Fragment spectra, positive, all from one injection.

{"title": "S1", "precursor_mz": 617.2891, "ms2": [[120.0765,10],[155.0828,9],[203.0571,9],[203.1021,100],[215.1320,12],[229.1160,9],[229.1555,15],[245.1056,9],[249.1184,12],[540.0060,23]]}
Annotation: No confident match or formula. Eluted at 189 s.

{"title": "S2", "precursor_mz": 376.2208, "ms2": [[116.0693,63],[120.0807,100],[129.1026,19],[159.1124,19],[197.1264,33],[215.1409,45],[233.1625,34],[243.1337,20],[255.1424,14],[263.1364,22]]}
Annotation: Small ions: 120.0807 C8H10N+, 116.0693 C5H10NO2+. Often a marker: 120.0807 (phenylalanine immonium); isomers are possible. Eluted at 178 s.

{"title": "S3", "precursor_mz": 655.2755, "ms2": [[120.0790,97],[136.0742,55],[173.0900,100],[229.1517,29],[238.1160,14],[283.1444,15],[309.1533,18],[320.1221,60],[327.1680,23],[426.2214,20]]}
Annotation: Ion formula probably C36H39N4O8+. Estimated probability 0.80. Eluted at 173 s.
Peak formulas, by exact mass: m/z 136.0742 C8H10NO+; m/z 173.0900 C7H13N2O3+; m/z 238.1160 C11H16N3O3+; m/z 320.1221 C15H18N3O5+; m/z 327.1680 C19H23N2O3+

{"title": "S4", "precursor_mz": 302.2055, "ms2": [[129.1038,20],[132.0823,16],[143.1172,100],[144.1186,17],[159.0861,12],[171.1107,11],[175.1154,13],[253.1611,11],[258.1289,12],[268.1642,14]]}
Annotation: Ion formula probably C14H28N3O4+. Estimated probability 0.56. Eluted at 173 s.
Peak formulas, by exact mass: m/z 143.1172 C7H15N2O+; m/z 171.1107 C8H15N2O2+; m/z 268.1642 C13H22N3O3+ loss of CH6O

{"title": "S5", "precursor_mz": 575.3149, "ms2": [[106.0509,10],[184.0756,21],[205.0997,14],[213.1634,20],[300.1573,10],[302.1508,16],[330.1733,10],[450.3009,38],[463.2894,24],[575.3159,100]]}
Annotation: Not annotated. Eluted at 228 s.

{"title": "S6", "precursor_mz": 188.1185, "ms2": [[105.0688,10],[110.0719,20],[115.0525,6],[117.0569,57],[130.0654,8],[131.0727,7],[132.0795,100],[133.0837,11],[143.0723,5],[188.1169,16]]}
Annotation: Ion formula probably C11H14N3+. This scan alone may not settle the call. Estimated probability 0.70. Eluted at 177 s.
Peak formulas, by exact mass: m/z 105.0688 C8H9+ loss of C3H5N3; m/z 117.0569 C8H7N+•; m/z 130.0654 C9H8N+ loss of C2H6N2; m/z 132.0795 C9H10N+ loss of C2H4N2; m/z 188.1169 precursor

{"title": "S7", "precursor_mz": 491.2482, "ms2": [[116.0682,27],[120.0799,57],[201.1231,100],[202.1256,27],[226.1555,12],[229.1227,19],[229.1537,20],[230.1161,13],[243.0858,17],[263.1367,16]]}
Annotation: Ion formula probably C24H35N4O7+. Estimated probability 0.52. Eluted at 208 s.
Peak formulas, by exact mass: m/z 120.0799 C8H10N+; m/z 201.1231 C9H17N2O3+; m/z 229.1537 C11H21N2O3+; m/z 230.1161 C14H16NO2+; m/z 263.1367 C14H19N2O3+

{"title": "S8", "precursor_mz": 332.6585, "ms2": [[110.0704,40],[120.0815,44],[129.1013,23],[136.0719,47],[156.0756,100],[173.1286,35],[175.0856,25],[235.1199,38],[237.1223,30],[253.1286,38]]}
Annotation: Small ions: 110.0704 C5H8N3+. Often a marker: 110.0704 (histidine immonium); isomers are possible. Eluted at 182 s.

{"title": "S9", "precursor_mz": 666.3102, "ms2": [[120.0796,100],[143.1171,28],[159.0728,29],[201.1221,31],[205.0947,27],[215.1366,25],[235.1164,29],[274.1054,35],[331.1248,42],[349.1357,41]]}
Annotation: Small ions: 120.0796 C8H10N+. Often a marker: 120.0796 (phenylalanine immonium); isomers are possible. Eluted at 183 s.

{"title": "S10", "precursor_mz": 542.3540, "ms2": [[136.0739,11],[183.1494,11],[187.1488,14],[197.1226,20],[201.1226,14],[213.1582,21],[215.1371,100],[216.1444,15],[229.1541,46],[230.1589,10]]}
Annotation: Ion formula probably C26H48N5O7+. Estimated probability 0.80. Eluted at 215 s.
Peak formulas, by exact mass: m/z 183.1494 C10H19N2O+; m/z 197.1226 C5H17N4O4+; m/z 201.1226 C9H17N2O3+; m/z 213.1582 C11H21N2O2+; m/z 215.1371 C10H19N2O3+; m/z 216.1444 C8H18N5O2+; m/z 229.1541 C11H21N2O3+

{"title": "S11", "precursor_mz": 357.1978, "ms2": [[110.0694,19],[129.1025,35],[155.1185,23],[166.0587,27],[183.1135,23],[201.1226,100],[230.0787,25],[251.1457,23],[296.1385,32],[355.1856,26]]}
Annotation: Small ions: 129.1025 C6H13N2O+. Eluted at 179 s.

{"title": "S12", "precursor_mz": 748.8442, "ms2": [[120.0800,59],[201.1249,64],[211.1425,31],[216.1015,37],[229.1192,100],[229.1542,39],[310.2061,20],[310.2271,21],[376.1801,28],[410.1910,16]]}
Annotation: Small ions: 120.0800 C8H10N+. Often a marker: 120.0800 (phenylalanine immonium); isomers are possible. Eluted at 226 s.

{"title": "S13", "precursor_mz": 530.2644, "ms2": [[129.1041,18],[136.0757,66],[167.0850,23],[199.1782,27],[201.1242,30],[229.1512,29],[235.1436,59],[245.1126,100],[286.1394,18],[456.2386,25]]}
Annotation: Small ions: 136.0757 C8H10NO+. Often a marker: 136.0757 (tyrosine immonium); isomers are possible. Eluted at 201 s.

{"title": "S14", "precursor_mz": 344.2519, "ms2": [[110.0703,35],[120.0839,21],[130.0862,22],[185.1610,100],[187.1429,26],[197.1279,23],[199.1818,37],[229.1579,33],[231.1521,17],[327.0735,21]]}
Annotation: Ion formula probably C17H34N3O4+. This scan alone may not settle the call. Eluted at 180 s.

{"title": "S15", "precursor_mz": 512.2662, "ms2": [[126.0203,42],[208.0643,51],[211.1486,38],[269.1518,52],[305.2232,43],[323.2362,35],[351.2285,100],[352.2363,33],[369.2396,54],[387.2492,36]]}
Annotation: Ion C26H42NO7S+, likely [M+H]+ of C26H41NO7S; structure open. Likely class: Steroids and steroid derivatives. Estimated probability 0.75. Eluted at 235 s.
Possible structures for C26H41NO7S [M+H]+ (probability): 0.13 CC(CCC(=O)NCCS(=O)(=O)O)C1CCC2C3C(=O)CC4CC(O)CCC4(C)C3CC(=O)C12C (in silico); 0.87 not listed
Peak formulas, by exact mass: m/z 126.0203 C2H8NO3S+; m/z 269.1518 C18H21O2+; m/z 305.2232 C23H29+; m/z 323.2362 C23H31O+; m/z 351.2285 C24H31O2+; m/z 352.2363 C24H32O2+•; m/z 369.2396 C24H33O3+; m/z 387.2492 C24H35O4+

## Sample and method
Source given for the study: animalia
Instrument: maXis
Preparation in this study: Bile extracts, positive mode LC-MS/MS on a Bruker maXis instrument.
Method: positive mode LC-MS/MS, maXis
Material: bile
Project: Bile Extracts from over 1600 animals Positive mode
Tags: Bile Acids, Animals, Bile Salts
Repository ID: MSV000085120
